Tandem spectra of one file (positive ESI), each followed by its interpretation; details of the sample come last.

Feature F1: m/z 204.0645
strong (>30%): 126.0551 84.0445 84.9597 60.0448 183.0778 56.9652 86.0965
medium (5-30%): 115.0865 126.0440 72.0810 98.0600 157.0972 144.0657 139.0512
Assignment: Tentative composition C11H10NO3+. This spectrum alone may not be enough to confirm it. tR 1.9 min.

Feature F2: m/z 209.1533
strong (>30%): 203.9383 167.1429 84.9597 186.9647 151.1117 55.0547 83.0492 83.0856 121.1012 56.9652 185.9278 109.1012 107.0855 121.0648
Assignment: Precursor loses C2H2O to 167.1429. Fragments with one fitting formula: 151.1117 C10H15O+, 121.1012 C9H13+, 121.0648 C8H9O+, 109.1012 C8H13+, 107.0855 C8H11+, 83.0856 C6H11+, 83.0492 C5H7O+, 55.0547 C4H7+. tR 2.0 min.

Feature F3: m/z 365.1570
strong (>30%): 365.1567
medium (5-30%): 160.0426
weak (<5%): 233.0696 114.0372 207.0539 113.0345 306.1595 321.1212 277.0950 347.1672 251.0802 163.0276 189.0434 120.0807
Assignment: The ion is C14H30KO8+. Another ion of the same compound would help confirm this. tR 2.0 min.

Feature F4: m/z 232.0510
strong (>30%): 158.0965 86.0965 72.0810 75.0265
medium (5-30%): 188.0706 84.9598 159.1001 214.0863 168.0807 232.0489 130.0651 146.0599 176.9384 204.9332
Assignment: Fragments with one fitting formula: 130.0651 C9H8N+. tR 2.1 min.

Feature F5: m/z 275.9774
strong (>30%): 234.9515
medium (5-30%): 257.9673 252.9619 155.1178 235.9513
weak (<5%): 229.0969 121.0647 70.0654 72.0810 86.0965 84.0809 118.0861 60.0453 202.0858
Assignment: Likely inorganic or metal-containing ion. tR 2.3 min.

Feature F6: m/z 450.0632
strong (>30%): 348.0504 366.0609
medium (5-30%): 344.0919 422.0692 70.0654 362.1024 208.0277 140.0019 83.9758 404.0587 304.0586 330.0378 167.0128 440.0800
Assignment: Tentative formulas, best first: C15H20N3O9S2+ (91% of fragment height); C23H16NO7S+ (87% of fragment height). Top candidate: [M+H]+ of C15H19N3O9S2. Under C15H20N3O9S2+: assigned ions: 422.0692 C14H20N3O8S2+, 366.0609 C11H16N3O9S+, 362.1024 C13H20N3O7S+, 348.0504 C11H14N3O8S+, 344.0919 C13H18N3O6S+, 70.0654 C4H8N+. Precursor loses CO to 422.0692, CH2O2 to 404.0587. tR 2.3 min.

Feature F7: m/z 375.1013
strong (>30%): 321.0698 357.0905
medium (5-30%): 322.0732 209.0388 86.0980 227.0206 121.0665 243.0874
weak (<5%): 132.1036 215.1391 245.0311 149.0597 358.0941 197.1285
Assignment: Precursor loses H2O to 357.0905, 3 H2O to 321.0698. tR 2.5 min.

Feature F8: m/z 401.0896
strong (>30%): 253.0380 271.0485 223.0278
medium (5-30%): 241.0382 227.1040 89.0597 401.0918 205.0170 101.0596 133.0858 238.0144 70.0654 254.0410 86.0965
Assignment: Tentative formulas, best first: C11H22N4O8PS+ (100% of fragment height). Fragments with one fitting formula: 101.0596 C5H9O2+, 89.0597 C4H9O2+, 86.0965 C5H12N+, 70.0654 C4H8N+. tR 2.6 min.

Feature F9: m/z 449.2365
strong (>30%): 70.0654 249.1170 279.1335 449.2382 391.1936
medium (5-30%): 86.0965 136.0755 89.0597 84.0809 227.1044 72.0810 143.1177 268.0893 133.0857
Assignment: Fragments with one fitting formula: 89.0597 C4H9O2+, 86.0965 C5H12N+, 84.0809 C5H10N+, 72.0810 C4H10N+, 70.0654 C4H8N+. tR 2.7 min.

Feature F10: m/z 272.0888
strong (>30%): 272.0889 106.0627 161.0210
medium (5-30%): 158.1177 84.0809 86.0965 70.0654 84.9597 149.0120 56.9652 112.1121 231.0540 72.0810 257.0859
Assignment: Main product ions: 161.0210 C7H6NaO3+, 106.0627 C5H9NNa+, 84.0809 C5H10N+. Tentative composition C13H15NNaO4+. tR 3.0 min.

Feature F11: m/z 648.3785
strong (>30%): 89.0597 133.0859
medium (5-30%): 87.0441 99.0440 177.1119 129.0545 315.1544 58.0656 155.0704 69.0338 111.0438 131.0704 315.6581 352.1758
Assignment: Main product ions: 177.1119 C8H17O4+, 99.0440 C5H7O2+, 89.0597 C4H9O2+, 87.0441 C4H7O2+. Likely formula C28H54O15 ([M+NH4]+, ion C28H58NO15+). tR 3.0 min.

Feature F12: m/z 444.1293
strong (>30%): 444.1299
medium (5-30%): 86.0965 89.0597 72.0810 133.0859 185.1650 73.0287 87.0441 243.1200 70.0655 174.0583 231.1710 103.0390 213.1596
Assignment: Fragments with one fitting formula: 103.0390 C4H7O3+, 89.0597 C4H9O2+, 87.0441 C4H7O2+, 86.0965 C5H12N+, 73.0287 C3H5O2+, 72.0810 C4H10N+, 70.0655 C4H8N+. tR 3.3 min.

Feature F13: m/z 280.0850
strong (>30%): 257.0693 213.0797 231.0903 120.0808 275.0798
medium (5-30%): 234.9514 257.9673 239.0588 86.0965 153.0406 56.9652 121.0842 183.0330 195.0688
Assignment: Fragments with one fitting formula: 120.0808 C8H10N+, 86.0965 C5H12N+. tR 3.4 min.

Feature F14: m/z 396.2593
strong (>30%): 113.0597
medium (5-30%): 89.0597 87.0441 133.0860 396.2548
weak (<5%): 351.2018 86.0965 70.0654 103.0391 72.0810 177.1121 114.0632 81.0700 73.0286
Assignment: Fragment formulas: 113.0597 C6H9O2+, 89.0597 C4H9O2+. Likely formula C18H34O8 ([M+NH4]+, ion C18H38NO8+). tR 3.4 min.
Candidates for C18H34O8 [M+NH4]+, with the chance of each: 44% C=C(C)C(=O)OCCOCCOCCOCCOCCOCCOCC; 56% other

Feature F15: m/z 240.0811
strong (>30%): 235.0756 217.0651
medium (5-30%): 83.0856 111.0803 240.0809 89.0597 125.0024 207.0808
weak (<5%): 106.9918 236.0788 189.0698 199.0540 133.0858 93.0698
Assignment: Fragments with one fitting formula: 111.0803 C7H11O+, 83.0856 C6H11+. tR 3.5 min.

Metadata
Source: Homo sapiens
Acquired on: Q Exactive
Study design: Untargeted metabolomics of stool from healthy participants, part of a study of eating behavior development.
Material: stool
Method: C18 RP-UHPLC, Q Exactive, positive mode
Extract: ethanol-water (9:1)
Clinical group: healthy
Dataset: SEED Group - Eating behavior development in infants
Tags: Metabolomics
